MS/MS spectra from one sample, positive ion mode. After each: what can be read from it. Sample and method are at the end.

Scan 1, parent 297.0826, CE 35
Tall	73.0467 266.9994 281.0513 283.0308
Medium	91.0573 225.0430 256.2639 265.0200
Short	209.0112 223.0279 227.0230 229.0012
Reads as iron adduct ion (FeC10H25O4S+). Confidence 0.68. Eluted at 9.7 min.

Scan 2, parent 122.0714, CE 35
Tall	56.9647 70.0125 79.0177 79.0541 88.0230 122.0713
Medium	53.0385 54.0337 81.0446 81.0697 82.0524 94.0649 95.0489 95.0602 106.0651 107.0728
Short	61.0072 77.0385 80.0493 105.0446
Ion formula C6H8N3+; adduct and structure open. This ion alone may not settle the call. The spectrum may be mixed. Eluted at 6.8 min.

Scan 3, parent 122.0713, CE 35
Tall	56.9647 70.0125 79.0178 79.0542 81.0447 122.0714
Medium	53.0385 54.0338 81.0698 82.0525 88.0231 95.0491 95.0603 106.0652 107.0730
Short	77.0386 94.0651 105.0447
Ion formula C6H8N3+; adduct and structure open. This ion alone may not settle the call. The spectrum may be mixed. Eluted at 7.7 min.

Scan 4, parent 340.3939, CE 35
Tall	340.3941 [C23H50N+ (precursor)]
Short	71.0853 [C5H11+] 75.0259 85.1010 [C6H13+] 93.0364
Tentative composition C23H50N+. Confidence 0.63. Eluted at 9.2 min.

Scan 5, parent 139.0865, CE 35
Tall	69.0446 [C3H5N2+ (loss of C4H6O)] 139.0865 [C7H11N2O+ (precursor)]
Medium	56.0494 [C3H6N+ (loss of C4H5NO)] 71.0490 [C4H7O+ (loss of C3H4N2)] 81.0446 [C4H5N2+ (loss of C3H6O)] 97.0645 [C6H9O+ (loss of CH2N2)] 97.0759 [C5H9N2+ (loss of C2H2O)] 98.0711 113.9636 122.0713
Short	54.0337 [C3H4N+ (loss of C4H7NO)] 55.0542 [C4H7+ (loss of C3H4N2O)] 56.9421 57.0208 57.0446 [C2H5N2+ (loss of C5H6O)] 70.0650 [C4H8N+ (loss of C3H3NO)] 72.0807 [C4H10N+ (loss of C3HNO)] 72.9370 79.0544 [C6H7+ (loss of CH4N2O)] 80.0494 [C5H6N+ (loss of C2H5NO)] 83.0603 [C4H7N2+ (loss of C3H4O)] 90.9476 93.0697 95.0489 [C6H7O+ (loss of CH4N2)] 95.0603 [C5H7N2+ (loss of C2H4O)] 96.0555 96.0680 98.0473 110.0709 111.0919 [C6H11N2+ (loss of CO)] 112.0389 112.0869 121.0396 121.0759 [C7H9N2+ (loss of H2O)] 121.1012 122.0919
Tentative composition C7H11N2O+. Confidence 0.86. The spectrum may be mixed. Eluted at 10.6 min.

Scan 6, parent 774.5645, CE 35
Tall	184.0735 [C5H15NO4P+] 756.5538 [C42H79NO8P+ (loss of H2O)]
Medium	124.9999 [C2H6O4P+]
Short	86.0964 [C5H12N+]
C42H81NO9P+; most likely C42H80NO9P as [M+H]+. No structure assigned. Confidence 0.78. Eluted at 9.1 min.

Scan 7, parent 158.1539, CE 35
Tall	102.0913 [C5H12NO+ (loss of C4H8)] 158.1540 [C9H20NO+ (precursor)]
Medium	57.0698 [C4H9+ (loss of C5H11NO)]
Short	58.0650 [C3H8N+ (loss of C6H12O)] 70.0650 [C4H8N+ (loss of C5H12O)] 87.0553 112.0755
C9H20NO+; most likely C9H19NO as [M+H]+. No structure assigned. Confidence 0.80. Eluted at 7.6 min.

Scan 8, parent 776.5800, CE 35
Tall	184.0737 [C5H15NO4P+] 776.5831 [C42H83NO9P+ (precursor)]
Medium	86.0964 [C5H12N+] 124.9998 [C2H6O4P+] 758.5685 [C42H81NO8P+ (loss of H2O)]
Likely the lipid PC 34:1;O (C42H82NO9P, [M+H]+). Confidence 0.72. Eluted at 7.6 min.

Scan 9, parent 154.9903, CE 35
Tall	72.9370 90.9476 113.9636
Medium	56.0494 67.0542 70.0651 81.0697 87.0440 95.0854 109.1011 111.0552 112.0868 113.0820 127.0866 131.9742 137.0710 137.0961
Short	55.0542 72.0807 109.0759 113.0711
Reads as iron adduct ion (FeC4H7N2O+). Confidence 0.93. The spectrum may be mixed. Eluted at 6.9 min.

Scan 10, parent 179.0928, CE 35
Tall	68.0494 [C4H6N+ (loss of C4H5N3O)] 95.0603 [C5H7N2+ (loss of C3H4N2O)] 137.0822 [C6H9N4+ (loss of C2H2O)]
Medium	69.0446 [C3H5N2+ (loss of C5H6N2O)] 95.0855 96.0445 [C5H6NO+ (loss of C3H5N3)] 96.0555 [C4H6N3+ (loss of C4H5NO)] 105.0698 110.0712 [C5H8N3+ (loss of C3H3NO)] 120.0557 [C6H6N3+ (loss of C2H5NO)] 127.9800 133.1015 179.0928 [C8H11N4O+ (precursor)]
Short	73.0284 83.0604 [C4H7N2+ (loss of C4H4N2O)] 91.0542 97.0397 [C4H5N2O+ (loss of C4H6N2)] 123.0805 138.0659 [C6H8N3O+ (loss of C2H3N)]
C8H11N4O+; most likely C8H10N4O as [M+H]+. No structure assigned. Confidence 0.87. Eluted at 6.9 min.

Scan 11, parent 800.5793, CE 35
Tall	184.0736 [C5H15NO4P+] 189.0903 [C12H13O2+] 782.5691 [C44H81NO8P+ (loss of H2O)]
Medium	86.0965 [C5H12N+] 124.9999 [C2H6O4P+] 612.6280
Short	91.1132 127.0066
C44H83NO9P+; most likely C44H82NO9P as [M+H]+. No structure assigned. Confidence 0.81. Eluted at 9.2 min.

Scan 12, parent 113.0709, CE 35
Tall	83.0603 [C4H7N2+ (loss of CH2O)] 113.0709 [C5H9N2O+ (precursor)]
Medium	54.0338 [C3H4N+ (loss of C2H5NO)] 56.0495 [C3H6N+ (loss of C2H3NO)] 68.0494 [C4H6N+ (loss of CH3NO)] 69.0447 [C3H5N2+ (loss of C2H4O)] 70.0287 [C3H4NO+ (loss of C2H5N)] 70.0651 [C4H8N+ (loss of HNCO)] 71.0603 [C3H7N2+ (loss of C2H2O)] 84.0808 85.0760 [C4H9N2+ (loss of CO)] 95.0604 [C5H7N2+ (loss of H2O)] 96.0080 96.0807
C5H9N2O+; most likely C5H8N2O as [M+H]+. No structure assigned. Confidence 0.75. The spectrum may be mixed. Eluted at 7.4 min.

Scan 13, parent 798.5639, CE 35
Tall	184.0735 [C5H15NO4P+] 189.0903 [C12H13O2+] 782.5685
Medium	86.0964 [C5H12N+] 91.1132 124.9998 [C2H6O4P+] 127.0065
C44H81NO9P+; most likely C44H80NO9P as [M+H]+. No structure assigned. Confidence 0.72. Eluted at 9.5 min.

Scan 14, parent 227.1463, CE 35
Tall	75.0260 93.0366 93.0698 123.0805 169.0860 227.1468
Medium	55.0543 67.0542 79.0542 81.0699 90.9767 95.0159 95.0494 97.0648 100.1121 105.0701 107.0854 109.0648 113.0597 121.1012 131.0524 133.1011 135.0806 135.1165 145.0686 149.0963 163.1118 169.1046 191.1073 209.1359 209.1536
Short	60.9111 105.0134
Neutral losses: H2O to 209.1359. Low-mass fragments fit 135.1165 C10H15+, 123.0805 C8H11O+, 121.1012 C9H13+, 109.0648 C7H9O+, 107.0854 C8H11+, 100.1121 C6H14N+, 97.0648 C6H9O+, 95.0494 C6H7O+, 93.0698 C7H9+, 81.0699 C6H9+, 79.0542 C6H7+, 67.0542 C5H7+, 55.0543 C4H7+. Eluted at 7.2 min.

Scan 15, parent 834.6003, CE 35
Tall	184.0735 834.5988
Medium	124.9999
Tentative composition C46H86NNaO8P+. This ion alone may not settle the call. Confidence 0.86. Eluted at 9.0 min.

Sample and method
Species: Homo sapiens
Mass spectrometer: Thermo Orbitrap Fusion Lumos Tribrid
This injection: method: reversed-phase positive mode; material: pre-infusion CD19 CAR-T cells; clinical group: leukemia; sample source: CAR-T cells; outcome: Short term responders
Title: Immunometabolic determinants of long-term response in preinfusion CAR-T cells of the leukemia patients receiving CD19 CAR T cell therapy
